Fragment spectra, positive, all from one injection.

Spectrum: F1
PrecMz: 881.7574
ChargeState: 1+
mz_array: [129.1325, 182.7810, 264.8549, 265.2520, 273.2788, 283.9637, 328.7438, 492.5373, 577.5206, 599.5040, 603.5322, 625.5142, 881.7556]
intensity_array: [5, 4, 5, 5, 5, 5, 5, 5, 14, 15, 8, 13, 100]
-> Tentative composition C55H102NaO6+. RT = 2645 s.
Annotated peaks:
- 881.7556 = precursor
- 625.5142 = C39H70NaO4+
- 599.5040 = C39H67O4+
- 273.2788 = C17H37O2+
- 265.2520 = C18H33O+

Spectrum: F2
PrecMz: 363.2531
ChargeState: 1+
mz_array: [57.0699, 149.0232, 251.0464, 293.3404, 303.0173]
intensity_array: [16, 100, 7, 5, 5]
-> Likely formula C22H34O4 ([M+H]+, ion C22H35O4+). Class: Benzene and substituted derivatives. (p = 0.77). RT = 2645 s.
Annotated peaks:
- 149.0232 = C8H5O3+
- 57.0699 = C4H9+
Chance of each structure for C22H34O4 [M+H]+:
- Diheptyl phthalate, CCCCCCCOC(=O)c1ccccc1C(=O)OCCCCCCC, p=0.30
- Diisoheptyl phthalate, CC(C)CCCCOC(=O)c1ccccc1C(=O)OCCCCC(C)C, p=0.14
- Hexyl octyl phthalate, CCCCCCCCOC(=O)c1ccccc1C(=O)OCCCCCC, p=0.05
- 2-(12-methyltridecoxycarbonyl)benzoic acid, CC(C)CCCCCCCCCCCOC(=O)c1ccccc1C(=O)O, p=0.05
- 2-tetradecoxycarbonylbenzoic acid, CCCCCCCCCCCCCCOC(=O)c1ccccc1C(=O)O, p=0.05
- not listed, p=0.41

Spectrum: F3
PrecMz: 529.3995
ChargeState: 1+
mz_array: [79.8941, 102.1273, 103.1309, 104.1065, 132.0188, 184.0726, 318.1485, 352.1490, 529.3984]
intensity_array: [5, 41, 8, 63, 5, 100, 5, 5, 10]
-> Candidate ion formulas, none certain: C32H53N2O4+ 0.53. Under C32H53N2O4+: main product ions: 104.1065 C5H14NO+, 102.1273 C6H16N+. RT = 2645 s

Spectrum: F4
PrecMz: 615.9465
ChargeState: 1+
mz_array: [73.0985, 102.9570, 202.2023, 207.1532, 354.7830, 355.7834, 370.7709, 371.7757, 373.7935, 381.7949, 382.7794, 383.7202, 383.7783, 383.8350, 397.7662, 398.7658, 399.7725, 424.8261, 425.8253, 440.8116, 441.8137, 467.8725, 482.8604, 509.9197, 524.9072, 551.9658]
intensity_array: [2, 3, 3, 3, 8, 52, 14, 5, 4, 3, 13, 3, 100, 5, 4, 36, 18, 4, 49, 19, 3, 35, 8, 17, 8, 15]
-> Reads as inorganic or metal-containing ion. (p = 0.80). RT = 2656 s

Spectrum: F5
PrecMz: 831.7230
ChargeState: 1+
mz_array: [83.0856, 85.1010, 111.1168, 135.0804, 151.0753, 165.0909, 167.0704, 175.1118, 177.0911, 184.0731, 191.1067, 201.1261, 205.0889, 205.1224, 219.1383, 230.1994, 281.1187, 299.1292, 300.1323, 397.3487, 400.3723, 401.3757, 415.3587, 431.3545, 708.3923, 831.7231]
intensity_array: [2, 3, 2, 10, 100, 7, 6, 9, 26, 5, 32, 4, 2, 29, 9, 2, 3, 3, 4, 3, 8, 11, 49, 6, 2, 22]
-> Small ions: 167.0704 C9H11O3+, 165.0909 C10H13O2+, 151.0753 C9H11O2+, 135.0804 C9H11O+. RT = 2658 s

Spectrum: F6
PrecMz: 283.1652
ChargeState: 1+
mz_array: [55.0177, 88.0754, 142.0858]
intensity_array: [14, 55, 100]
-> Tentative composition C14H23N2O4+. (p = 0.74). RT = 2658 s.
Annotated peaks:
- 142.0858 = C7H12NO2+
- 88.0754 = C4H10NO+
- 55.0177 = C3H3O+

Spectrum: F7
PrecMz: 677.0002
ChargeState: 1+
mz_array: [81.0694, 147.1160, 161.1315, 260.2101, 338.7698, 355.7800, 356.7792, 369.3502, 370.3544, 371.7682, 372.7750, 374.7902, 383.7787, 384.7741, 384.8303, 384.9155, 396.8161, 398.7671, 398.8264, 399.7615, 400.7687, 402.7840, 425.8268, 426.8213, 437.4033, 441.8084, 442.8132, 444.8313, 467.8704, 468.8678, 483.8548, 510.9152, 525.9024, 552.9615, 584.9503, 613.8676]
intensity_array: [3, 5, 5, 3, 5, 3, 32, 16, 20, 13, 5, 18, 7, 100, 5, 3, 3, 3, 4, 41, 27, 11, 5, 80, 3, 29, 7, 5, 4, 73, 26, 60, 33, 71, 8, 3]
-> Reads as inorganic or metal-containing ion. (p = 0.80). RT = 2663 s

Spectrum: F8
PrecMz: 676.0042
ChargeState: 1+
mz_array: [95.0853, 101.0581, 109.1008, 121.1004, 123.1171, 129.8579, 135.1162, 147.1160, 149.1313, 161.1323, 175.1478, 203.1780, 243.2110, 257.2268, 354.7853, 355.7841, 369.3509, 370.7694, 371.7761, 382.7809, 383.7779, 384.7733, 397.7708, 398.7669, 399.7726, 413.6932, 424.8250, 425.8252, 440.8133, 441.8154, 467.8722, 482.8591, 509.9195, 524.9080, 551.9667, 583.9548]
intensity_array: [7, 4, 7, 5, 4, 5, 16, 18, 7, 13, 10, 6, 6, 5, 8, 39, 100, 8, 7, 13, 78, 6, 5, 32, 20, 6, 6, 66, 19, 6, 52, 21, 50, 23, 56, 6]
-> Reads as inorganic or metal-containing ion. (p = 0.80). RT = 2664 s

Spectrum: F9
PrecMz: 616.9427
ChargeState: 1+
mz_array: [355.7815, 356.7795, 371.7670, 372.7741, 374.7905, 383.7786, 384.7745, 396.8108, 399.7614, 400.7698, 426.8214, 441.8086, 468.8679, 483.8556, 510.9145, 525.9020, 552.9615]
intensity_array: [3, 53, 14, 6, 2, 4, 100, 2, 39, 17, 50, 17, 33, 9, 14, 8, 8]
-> Reads as inorganic or metal-containing ion. (p = 0.80). RT = 2665 s

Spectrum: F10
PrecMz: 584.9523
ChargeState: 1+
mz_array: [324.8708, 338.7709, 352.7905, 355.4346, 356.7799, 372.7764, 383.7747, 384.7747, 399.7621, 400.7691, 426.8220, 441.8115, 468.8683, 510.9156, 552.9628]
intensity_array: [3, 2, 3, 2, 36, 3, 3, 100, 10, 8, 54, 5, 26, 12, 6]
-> Reads as inorganic or metal-containing ion. (p = 0.80). RT = 2667 s

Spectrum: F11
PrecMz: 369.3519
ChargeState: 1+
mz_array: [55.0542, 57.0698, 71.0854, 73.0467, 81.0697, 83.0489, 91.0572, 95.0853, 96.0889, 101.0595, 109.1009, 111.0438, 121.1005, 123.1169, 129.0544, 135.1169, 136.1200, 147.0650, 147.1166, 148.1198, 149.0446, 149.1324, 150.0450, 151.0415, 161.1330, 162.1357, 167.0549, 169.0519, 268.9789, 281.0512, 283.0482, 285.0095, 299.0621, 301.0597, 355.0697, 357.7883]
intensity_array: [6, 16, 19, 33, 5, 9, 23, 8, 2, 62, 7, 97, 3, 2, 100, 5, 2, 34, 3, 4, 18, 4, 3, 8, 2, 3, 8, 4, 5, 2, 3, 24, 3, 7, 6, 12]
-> Composition C27H45+; not identified further. Possibly formed in the source. Some main peaks are unassigned, so the spectrum may be mixed. RT = 2668 s

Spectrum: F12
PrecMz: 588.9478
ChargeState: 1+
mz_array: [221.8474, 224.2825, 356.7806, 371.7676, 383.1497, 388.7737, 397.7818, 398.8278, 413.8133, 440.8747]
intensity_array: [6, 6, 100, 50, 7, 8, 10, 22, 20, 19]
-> Reads as inorganic or metal-containing ion. (p = 0.80). RT = 2668 s

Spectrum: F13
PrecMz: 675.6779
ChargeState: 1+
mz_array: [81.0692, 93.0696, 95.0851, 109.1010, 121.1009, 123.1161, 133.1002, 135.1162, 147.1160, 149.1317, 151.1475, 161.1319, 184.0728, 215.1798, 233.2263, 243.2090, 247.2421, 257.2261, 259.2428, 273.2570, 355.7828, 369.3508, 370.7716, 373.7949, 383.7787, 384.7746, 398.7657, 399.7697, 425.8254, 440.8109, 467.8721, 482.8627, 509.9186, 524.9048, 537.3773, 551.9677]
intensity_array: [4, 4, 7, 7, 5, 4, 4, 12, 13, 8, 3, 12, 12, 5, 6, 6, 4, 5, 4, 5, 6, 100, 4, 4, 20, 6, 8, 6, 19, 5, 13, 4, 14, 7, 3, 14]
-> Small ions: 161.1319 C12H17+, 149.1317 C11H17+, 147.1160 C11H15+, 135.1162 C10H15+, 109.1010 C8H13+, 95.0851 C7H11+. Candidate ion formulas, none certain: C44H87N2O2+ 0.21; C49H87+ 0.12. RT = 2668 s

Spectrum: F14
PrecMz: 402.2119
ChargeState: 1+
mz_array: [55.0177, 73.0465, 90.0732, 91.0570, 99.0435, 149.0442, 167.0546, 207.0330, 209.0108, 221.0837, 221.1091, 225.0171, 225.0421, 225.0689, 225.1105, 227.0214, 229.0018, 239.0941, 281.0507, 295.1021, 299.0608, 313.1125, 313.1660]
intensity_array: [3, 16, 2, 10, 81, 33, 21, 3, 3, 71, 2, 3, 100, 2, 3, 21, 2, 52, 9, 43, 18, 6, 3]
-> Reads as siloxane background ion. (p = 0.95). RT = 2668 s

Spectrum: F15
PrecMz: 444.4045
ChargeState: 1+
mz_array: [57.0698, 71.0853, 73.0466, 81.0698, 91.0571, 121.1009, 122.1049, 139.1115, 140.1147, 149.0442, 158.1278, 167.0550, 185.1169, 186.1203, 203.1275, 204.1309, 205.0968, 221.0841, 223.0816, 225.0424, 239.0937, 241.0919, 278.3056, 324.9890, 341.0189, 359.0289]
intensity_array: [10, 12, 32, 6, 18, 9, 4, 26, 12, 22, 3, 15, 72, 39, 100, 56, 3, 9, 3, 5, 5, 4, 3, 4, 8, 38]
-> Likely formula C26H50O4 ([M+NH4]+, ion C26H54NO4+). Some main peaks are unassigned, so the spectrum may be mixed. RT = 2669 s

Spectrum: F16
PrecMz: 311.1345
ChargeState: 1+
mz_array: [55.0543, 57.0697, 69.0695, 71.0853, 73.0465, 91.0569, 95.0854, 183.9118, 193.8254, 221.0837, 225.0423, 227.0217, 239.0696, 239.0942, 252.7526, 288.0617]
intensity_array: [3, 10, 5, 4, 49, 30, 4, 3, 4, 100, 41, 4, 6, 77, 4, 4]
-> Reads as siloxane background ion. (p = 0.95). RT = 2670 s

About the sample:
Species: Homo sapiens
Acquired on: Orbitrap Eclipse
Study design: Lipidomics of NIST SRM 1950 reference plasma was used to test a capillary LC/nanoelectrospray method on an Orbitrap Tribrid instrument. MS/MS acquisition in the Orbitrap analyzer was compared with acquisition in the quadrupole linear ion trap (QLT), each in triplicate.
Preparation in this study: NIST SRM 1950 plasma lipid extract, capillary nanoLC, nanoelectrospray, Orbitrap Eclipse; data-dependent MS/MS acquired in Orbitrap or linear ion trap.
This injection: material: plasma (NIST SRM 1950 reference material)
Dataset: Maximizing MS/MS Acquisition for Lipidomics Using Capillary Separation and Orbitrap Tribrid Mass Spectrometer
